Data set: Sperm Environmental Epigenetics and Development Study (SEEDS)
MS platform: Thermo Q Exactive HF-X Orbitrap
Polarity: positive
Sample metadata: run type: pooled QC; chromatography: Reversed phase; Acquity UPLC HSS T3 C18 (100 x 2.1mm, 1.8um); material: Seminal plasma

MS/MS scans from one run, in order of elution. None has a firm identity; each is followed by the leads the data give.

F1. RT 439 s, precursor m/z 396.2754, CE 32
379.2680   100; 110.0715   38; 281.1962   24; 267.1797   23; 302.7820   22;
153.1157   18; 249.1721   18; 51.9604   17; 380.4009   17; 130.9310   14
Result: Composition C22H38NO5+; not identified further. This scan alone may not settle the call.

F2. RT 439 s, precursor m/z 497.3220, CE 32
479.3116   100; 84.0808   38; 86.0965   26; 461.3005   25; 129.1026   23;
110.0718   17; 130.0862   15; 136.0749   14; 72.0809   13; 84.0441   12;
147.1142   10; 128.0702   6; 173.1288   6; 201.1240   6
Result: Neutral losses: H2O to 479.3116. Fragments with one fitting formula: 173.1288 C8H17N2O2+, 130.0862 C6H12NO2+, 129.1026 C6H13N2O+, 110.0718 C5H8N3+, 86.0965 C5H12N+, 84.0808 C5H10N+, 84.0441 C4H6NO+, 72.0809 C4H10N+. The spectrum may be mixed.

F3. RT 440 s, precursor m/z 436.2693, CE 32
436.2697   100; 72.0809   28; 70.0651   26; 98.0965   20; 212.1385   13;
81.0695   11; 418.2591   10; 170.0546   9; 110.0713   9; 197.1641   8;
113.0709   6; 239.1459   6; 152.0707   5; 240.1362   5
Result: Composition C24H38NO6+; not identified further. This scan alone may not settle the call. Confidence 0.97. The spectrum may be mixed.
Peak assignments: m/z 436.2697 C24H38NO6+ (precursor) | m/z 418.2591 C24H36NO5+ | m/z 240.1362 C13H20O4+• | m/z 152.0707 C8H10NO2+ | m/z 98.0965 C6H12N+ | m/z 81.0695 C6H9+ | m/z 72.0809 C4H10N+ | m/z 70.0651 C4H8N+

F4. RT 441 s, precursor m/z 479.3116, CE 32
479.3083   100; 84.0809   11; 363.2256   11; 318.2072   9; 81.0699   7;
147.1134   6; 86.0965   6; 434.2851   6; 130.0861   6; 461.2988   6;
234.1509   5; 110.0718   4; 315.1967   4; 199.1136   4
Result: Fragments with one fitting formula: 147.1134 C6H15N2O2+, 130.0861 C6H12NO2+, 110.0718 C5H8N3+, 86.0965 C5H12N+, 84.0809 C5H10N+, 81.0699 C6H9+.

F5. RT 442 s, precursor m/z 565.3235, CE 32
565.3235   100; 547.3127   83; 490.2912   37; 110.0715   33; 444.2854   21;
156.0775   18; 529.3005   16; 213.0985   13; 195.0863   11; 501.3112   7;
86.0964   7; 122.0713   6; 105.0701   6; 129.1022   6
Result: Tentative composition C28H45N4O8+. Confidence 0.63.
Peak assignments: m/z 565.3235 C28H45N4O8+ (precursor) | m/z 547.3127 C28H43N4O7+ | m/z 490.2912 C26H40N3O6+ | m/z 444.2854 C25H38N3O4+ | m/z 213.0985 C8H13N4O3+ | m/z 195.0863 C7H15O6+ | m/z 156.0775 C6H10N3O2+ | m/z 129.1022 C6H13N2O+ | m/z 122.0713 C6H8N3+ | m/z 110.0715 C5H8N3+ | m/z 105.0701 C8H9+ | m/z 86.0964 C5H12N+

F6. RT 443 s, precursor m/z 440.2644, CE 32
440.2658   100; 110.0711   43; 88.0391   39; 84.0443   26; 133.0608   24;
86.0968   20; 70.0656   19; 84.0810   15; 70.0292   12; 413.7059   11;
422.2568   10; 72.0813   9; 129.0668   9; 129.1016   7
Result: Composition C23H38NO7+; not identified further. This scan alone may not settle the call. Confidence 0.91. The spectrum may be mixed.
Peak assignments: m/z 440.2658 C23H38NO7+ (precursor) | m/z 88.0391 C3H6NO2+ | m/z 86.0968 C5H12N+ | m/z 84.0810 C5H10N+ | m/z 84.0443 C4H6NO+ | m/z 72.0813 C4H10N+ | m/z 70.0656 C4H8N+ | m/z 70.0292 C3H4NO+

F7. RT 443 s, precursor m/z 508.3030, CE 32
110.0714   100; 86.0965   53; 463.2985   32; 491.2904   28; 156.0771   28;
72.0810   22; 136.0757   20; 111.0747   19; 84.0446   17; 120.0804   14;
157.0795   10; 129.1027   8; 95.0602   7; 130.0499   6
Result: C26H42N3O7+; most likely C26H41N3O7 as [M+H]+. No structure assigned. This scan alone may not settle the call. Confidence 0.73.
Peak assignments: m/z 156.0771 C6H10N3O2+ | m/z 136.0757 C8H10NO+ | m/z 130.0499 C5H8NO3+ | m/z 129.1027 C6H13N2O+ | m/z 120.0804 C8H10N+ | m/z 110.0714 C5H8N3+ | m/z 95.0602 C5H7N2+ | m/z 86.0965 C5H12N+ | m/z 84.0446 C4H6NO+ | m/z 72.0810 C4H10N+

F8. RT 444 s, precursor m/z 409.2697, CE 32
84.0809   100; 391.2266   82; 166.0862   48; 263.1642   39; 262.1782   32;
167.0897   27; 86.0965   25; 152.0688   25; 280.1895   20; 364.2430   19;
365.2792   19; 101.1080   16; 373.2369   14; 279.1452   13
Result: Composition C22H37N2O5+; not identified further. This scan alone may not settle the call. Confidence 0.93. The spectrum may be mixed.
Peak assignments: m/z 365.2792 C21H37N2O3+ | m/z 263.1642 C16H23O3+ | m/z 166.0862 C9H12NO2+ | m/z 101.1080 C5H13N2+ | m/z 86.0965 C5H12N+ | m/z 84.0809 C5H10N+
